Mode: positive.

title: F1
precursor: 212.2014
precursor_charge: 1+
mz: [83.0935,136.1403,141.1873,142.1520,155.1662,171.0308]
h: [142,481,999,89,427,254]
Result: Tentative composition C13H26NO+. A better scan would help confirm this. Some main peaks are unassigned, so the spectrum may be mixed. Elutes at 4.1 min.

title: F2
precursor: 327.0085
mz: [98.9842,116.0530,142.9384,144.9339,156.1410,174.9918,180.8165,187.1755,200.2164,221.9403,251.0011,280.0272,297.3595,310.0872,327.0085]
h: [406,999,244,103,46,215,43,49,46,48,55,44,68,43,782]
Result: Tentative composition C9H19Cl3O4P+. This spectrum alone may not be enough to confirm it. Elutes at 4.1 min.

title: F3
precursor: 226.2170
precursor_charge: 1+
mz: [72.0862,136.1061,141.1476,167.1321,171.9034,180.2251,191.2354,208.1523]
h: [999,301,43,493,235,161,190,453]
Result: Tentative composition C14H28NO+. A better scan would help confirm this. Some main peaks are unassigned, so the spectrum may be mixed. Elutes at 3.9 min.

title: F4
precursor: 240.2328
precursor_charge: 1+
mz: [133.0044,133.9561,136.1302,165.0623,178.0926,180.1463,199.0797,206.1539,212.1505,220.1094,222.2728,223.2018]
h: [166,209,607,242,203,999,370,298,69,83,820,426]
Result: Tentative composition C15H30NO+. A better scan would help confirm this. Some main peaks are unassigned, so the spectrum may be mixed. Elutes at 4.6 min.

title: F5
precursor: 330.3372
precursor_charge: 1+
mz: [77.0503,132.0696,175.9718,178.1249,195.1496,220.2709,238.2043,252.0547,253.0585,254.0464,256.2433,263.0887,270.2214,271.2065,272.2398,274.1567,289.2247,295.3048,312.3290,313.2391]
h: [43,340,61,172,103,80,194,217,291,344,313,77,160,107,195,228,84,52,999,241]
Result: Tentative composition C20H44NO2+. Some main peaks are unassigned, so the spectrum may be mixed. Elutes at 4.1 min.

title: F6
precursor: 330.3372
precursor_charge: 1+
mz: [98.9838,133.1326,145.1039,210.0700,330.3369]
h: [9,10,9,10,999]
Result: Tentative composition C20H44NO2+. Elutes at 4.1 min.

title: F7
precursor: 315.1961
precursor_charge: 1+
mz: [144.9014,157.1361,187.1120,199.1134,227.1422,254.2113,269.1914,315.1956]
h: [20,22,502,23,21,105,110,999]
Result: Tentative composition C20H27O3+. A better scan would help confirm this. Confidence 0.69. Elutes at 3.8 min.
Ranked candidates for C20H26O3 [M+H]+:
  CC(C)c1ccc2c(c1)C(=O)CC1C(C)(C(=O)O)CCCC21C, p=0.10
  not listed, p=0.90
Fragment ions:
  187.1120 = C13H15O+
  315.1956 = C20H27O3+ (precursor)

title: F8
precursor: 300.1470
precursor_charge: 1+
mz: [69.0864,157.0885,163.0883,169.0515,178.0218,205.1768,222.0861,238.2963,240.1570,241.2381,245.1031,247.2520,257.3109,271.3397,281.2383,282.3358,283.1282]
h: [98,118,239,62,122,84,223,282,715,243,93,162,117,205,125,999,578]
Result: Tentative composition C14H23ClN3O2+. A better scan would help confirm this. Some main peaks are unassigned, so the spectrum may be mixed. Elutes at 4.2 min.

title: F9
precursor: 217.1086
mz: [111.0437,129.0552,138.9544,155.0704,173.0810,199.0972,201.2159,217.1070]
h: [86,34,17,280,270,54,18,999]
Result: Neutral losses: H2O to 199.0972. Small ions: 173.0810 C8H13O4+, 155.0704 C8H11O3+, 129.0552 C6H9O3+. Formula: undetermined. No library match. Elutes at 3.8 min.

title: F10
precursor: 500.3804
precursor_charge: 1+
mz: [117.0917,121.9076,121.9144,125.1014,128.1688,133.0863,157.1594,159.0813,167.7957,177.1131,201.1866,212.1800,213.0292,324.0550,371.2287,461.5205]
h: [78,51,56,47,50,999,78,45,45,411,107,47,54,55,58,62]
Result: [M+NH4]+ of C24H50O9; best candidate, uncertain: CCCCCCCCOCCOCCOCCOCCOCCOCCOCCOCCO. Likely class: Organooxygen compounds. Confidence 0.64. Elutes at 4.5 min.
Ranked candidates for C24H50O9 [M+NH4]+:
  CCCCCCCCOCCOCCOCCOCCOCCOCCOCCOCCO, p=0.64
  CCCCCCCCC(O)COCCOCCOCCOCCOCCOCCOCCO, p=0.03
  not listed, p=0.33
Fragment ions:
  117.0917 = C6H13O2+
  133.0863 = C6H13O3+
  157.1594 = C10H21O+
  159.0813 = C11H11O+
  177.1131 = C8H17O4+
  371.2287 = C16H35O9+

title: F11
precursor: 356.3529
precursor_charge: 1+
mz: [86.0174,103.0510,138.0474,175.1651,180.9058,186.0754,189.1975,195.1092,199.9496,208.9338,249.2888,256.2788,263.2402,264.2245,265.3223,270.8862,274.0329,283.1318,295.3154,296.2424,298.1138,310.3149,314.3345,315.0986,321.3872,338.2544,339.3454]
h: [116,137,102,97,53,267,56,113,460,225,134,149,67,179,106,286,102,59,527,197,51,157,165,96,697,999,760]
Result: Tentative composition C22H46NO2+. Some main peaks are unassigned, so the spectrum may be mixed. Elutes at 4.2 min.

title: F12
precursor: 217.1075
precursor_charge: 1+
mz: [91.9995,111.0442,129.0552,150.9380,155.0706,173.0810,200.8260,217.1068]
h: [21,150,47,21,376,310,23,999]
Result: Candidate ion formulas, none certain: C10H17O5+ (score 0.65, explains 80%). Top candidate: [M+H]+ of C10H16O5. Assuming C10H17O5+: main product ions: 173.0810 C8H13O4+, 155.0706 C8H11O3+, 129.0552 C6H9O3+, 111.0442 C6H7O2+. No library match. Elutes at 4.5 min.

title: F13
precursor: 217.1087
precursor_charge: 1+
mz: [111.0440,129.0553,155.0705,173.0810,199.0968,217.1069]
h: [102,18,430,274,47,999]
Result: Small ions: 173.0810 C8H13O4+, 155.0705 C8H11O3+, 111.0440 C6H7O2+. Formula: undetermined. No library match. Elutes at 4.0 min.

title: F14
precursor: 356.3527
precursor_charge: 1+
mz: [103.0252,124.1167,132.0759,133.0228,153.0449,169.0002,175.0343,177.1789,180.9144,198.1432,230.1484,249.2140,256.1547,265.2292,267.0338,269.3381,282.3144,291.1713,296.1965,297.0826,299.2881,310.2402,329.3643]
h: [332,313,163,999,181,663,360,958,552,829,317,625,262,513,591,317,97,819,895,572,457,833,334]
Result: Tentative composition C22H46NO2+. Some main peaks are unassigned, so the spectrum may be mixed. Elutes at 4.4 min.

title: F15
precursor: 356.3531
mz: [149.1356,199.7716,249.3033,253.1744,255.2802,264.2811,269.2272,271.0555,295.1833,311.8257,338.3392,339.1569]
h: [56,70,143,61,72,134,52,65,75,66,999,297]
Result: Tentative composition C22H46NO2+. Elutes at 3.9 min.

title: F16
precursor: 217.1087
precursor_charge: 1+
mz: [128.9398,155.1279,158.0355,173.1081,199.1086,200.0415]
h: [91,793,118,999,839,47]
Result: Neutral losses: C3H9N to 158.0355. Small ions: 173.1081 C11H13N2+. Formula: undetermined. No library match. Elutes at 4.0 min.

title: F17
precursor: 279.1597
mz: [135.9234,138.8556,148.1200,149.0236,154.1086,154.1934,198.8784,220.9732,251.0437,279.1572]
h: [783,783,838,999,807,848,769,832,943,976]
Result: Composition C16H23O4+; not identified further. A better scan would help confirm this. Elutes at 3.9 min.

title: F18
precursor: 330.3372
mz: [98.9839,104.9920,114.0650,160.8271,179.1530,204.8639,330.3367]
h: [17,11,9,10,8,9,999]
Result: Tentative composition C20H44NO2+. Elutes at 4.3 min.

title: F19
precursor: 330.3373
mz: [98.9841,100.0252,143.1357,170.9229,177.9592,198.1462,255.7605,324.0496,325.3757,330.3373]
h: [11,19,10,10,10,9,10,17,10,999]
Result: Tentative composition C20H44NO2+. Elutes at 3.9 min.

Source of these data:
Organism or sample type: Homo sapiens
Mass spectrometer: LTQ Orbitrap Velos
Study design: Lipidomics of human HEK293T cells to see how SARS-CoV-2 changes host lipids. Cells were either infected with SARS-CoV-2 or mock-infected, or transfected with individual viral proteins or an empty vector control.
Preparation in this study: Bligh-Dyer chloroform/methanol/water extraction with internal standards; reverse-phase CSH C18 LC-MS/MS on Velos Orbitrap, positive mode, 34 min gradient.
Strain: HEK293T
Treatment: viral protein orf10 plasmid
Time: 48 h
Material: cells
Dataset: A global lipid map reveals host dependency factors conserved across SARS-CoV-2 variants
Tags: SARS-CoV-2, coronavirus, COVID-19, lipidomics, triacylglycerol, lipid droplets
